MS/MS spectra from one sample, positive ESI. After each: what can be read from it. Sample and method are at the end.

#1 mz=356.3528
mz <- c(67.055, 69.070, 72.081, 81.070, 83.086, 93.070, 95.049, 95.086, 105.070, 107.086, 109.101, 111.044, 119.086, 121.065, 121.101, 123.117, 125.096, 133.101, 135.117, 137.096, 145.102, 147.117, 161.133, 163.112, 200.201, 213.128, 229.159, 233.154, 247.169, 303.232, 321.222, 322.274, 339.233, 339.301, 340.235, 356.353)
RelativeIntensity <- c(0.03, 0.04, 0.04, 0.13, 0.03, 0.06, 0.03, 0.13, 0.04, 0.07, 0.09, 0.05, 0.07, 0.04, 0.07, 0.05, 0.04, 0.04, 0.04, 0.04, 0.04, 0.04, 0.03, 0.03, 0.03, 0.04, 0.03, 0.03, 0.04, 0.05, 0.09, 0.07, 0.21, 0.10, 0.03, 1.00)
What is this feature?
Tentative composition C22H46NO2+. The call may need more than this one scan. Eluted at 3.6 min.

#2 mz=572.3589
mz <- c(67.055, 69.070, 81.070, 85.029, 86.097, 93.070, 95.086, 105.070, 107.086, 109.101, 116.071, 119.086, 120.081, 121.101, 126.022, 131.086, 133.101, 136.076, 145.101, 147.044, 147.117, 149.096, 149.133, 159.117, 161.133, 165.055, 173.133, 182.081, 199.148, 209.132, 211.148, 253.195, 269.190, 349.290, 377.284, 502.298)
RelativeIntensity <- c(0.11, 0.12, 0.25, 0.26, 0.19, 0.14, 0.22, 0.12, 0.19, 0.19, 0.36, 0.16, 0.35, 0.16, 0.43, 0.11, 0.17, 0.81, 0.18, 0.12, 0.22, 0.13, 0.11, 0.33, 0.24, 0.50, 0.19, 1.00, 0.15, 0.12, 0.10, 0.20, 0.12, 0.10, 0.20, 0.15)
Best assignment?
Tentative composition C33H50NO7+. This scan alone may not settle the call. Eluted at 3.7 min.

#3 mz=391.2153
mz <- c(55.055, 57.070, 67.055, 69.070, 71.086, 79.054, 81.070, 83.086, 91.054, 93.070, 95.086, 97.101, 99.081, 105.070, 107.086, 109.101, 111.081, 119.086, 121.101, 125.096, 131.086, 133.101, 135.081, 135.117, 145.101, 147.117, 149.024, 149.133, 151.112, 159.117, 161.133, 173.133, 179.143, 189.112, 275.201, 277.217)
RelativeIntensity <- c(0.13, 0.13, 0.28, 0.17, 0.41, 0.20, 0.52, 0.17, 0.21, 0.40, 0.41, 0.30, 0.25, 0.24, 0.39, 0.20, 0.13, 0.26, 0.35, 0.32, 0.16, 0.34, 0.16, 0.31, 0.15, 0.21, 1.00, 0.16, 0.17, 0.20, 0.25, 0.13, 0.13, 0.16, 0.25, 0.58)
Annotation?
Low-mass fragments fit 135.117 C10H15+, 133.101 C10H13+, 125.096 C8H13O+, 107.086 C8H11+, 95.086 C7H11+, 93.070 C7H9+, 81.070 C6H9+, 71.086 C5H11+. Formula candidates: C22H32ClN2O2+, score 0.51; C21H32N2O3P+, score 0.14. Top candidate: [M+H]+ of C22H31ClN2O2. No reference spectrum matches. Eluted at 3.7 min.

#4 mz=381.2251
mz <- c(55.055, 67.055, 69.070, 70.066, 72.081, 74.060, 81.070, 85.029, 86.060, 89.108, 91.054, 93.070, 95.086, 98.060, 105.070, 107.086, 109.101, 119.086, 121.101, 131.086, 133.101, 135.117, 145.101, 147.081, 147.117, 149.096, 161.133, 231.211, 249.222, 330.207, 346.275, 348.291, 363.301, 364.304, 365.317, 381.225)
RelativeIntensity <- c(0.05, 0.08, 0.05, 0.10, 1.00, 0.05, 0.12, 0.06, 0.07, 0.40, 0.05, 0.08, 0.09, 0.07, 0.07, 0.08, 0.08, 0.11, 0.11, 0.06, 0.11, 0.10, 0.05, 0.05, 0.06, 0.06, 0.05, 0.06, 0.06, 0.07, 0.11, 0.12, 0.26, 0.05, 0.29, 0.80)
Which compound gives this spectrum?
Tentative composition C19H34NaO6+. The call may need more than this one scan. Some main peaks are unassigned, so the spectrum may be mixed. Eluted at 3.7 min.

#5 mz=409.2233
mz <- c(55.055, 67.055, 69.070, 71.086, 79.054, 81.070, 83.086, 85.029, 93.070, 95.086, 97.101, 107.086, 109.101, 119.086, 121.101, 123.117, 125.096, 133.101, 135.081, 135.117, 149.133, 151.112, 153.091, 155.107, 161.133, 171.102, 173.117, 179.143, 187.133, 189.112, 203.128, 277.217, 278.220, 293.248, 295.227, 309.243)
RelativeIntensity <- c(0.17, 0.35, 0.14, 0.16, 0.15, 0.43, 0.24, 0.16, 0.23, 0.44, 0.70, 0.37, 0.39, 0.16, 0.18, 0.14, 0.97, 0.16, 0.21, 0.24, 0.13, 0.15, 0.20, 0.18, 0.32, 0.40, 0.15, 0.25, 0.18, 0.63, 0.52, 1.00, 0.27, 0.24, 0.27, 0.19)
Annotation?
Low-mass fragments fit 171.102 C9H15O3+, 125.096 C8H13O+, 109.101 C8H13+, 107.086 C8H11+, 97.101 C7H13+, 95.086 C7H11+, 81.070 C6H9+, 67.055 C5H7+. Formula candidates: C22H33O7+, score 0.69. Top candidate: [M+H]+ of C22H32O7. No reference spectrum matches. Eluted at 4.0 min.

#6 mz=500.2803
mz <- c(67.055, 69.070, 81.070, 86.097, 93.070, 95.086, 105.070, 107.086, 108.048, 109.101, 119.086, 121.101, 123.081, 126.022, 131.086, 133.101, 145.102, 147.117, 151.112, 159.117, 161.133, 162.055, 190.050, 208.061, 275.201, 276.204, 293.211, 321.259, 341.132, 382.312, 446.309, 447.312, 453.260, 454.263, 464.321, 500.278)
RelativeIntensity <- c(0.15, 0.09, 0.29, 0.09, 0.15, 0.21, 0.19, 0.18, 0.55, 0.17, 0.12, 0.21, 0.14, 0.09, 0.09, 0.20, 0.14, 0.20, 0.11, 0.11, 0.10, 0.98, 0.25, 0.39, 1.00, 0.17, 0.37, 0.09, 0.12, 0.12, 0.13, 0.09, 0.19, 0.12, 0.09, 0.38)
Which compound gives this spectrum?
Ion C27H43NNaO4S+, likely [M+Na]+ of C27H43NO4S; structure open. Another ion of the same compound would help confirm this. Eluted at 4.1 min.

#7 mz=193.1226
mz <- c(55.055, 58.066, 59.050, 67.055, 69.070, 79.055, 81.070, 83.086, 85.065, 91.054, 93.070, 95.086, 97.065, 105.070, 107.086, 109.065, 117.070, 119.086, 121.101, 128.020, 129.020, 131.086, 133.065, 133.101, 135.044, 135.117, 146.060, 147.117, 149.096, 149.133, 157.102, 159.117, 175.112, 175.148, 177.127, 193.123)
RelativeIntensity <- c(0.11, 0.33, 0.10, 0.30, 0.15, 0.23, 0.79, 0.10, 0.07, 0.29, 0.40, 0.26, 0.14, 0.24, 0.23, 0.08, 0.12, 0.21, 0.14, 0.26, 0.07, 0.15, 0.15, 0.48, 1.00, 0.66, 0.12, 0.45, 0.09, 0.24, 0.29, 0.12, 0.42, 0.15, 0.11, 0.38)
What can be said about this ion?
Precursor loses H2O to 175.112, 2 H2O to 157.102, CH2O2 to 147.117, C2H4O2 to 133.101. Ion C12H17O2+, likely [M+H]+ of C12H16O2; structure open. Eluted at 4.3 min.

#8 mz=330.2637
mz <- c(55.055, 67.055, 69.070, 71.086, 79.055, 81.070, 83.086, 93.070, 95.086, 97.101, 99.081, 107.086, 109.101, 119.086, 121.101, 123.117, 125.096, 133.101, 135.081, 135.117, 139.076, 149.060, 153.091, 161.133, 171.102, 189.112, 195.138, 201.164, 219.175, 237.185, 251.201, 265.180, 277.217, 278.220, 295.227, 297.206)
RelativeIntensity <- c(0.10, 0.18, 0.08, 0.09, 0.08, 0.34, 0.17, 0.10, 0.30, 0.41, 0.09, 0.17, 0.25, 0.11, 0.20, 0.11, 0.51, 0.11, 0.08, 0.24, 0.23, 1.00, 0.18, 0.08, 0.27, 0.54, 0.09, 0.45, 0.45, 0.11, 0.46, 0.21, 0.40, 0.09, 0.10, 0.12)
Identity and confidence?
Precursor loses H2O + NH3 to 295.227. Ion C18H36NO4+, likely [M+NH4]+ of C18H32O4; structure open. Eluted at 4.5 min.

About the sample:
Source: Mus musculus
MS platform: Q Exactive
Study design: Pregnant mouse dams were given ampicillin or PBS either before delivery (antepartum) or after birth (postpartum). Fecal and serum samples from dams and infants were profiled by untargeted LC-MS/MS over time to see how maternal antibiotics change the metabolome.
Material: feces
Method: C18 positive mode DDA Q Exactive
Title: Maternal Infant Mouse Antibiotics
